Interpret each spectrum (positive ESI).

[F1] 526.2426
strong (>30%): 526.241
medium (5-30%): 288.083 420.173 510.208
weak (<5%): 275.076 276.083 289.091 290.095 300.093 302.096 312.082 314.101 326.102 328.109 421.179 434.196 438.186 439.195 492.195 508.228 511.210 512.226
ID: Losses from the precursor: H2O to 508.228. Candidate ion formulas, none certain: C27H37NNaO8+ (100% of fragment height). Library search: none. Eluted at 15.2 min.

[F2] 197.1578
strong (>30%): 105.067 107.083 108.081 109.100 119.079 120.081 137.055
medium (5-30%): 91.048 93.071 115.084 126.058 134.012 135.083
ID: Formula: undetermined. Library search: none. Eluted at 15.0 min.

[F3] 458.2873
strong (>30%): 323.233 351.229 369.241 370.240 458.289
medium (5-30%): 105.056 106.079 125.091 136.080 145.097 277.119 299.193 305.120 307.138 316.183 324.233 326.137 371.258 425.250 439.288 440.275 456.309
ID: Losses from the precursor: H2O to 440.275. Candidate ion formulas, none certain: C22H40N3O7+ (83% of fragment height). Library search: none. Eluted at 15.2 min.

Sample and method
Organism: Bacteria (unidentified marine isolate)
MS platform: micrOTOF-Q II
Preparation in this study: Cultures in A1 liquid medium extracted with ethyl acetate; reverse phase C18 LC-MS on micrOTOF-Q II, electrospray positive mode.
Material: bacterial culture extract
Method: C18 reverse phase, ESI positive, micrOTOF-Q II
Extract: ethyl acetate
Insecticidal activity class: C
Medium: A1 liquid medium
Title: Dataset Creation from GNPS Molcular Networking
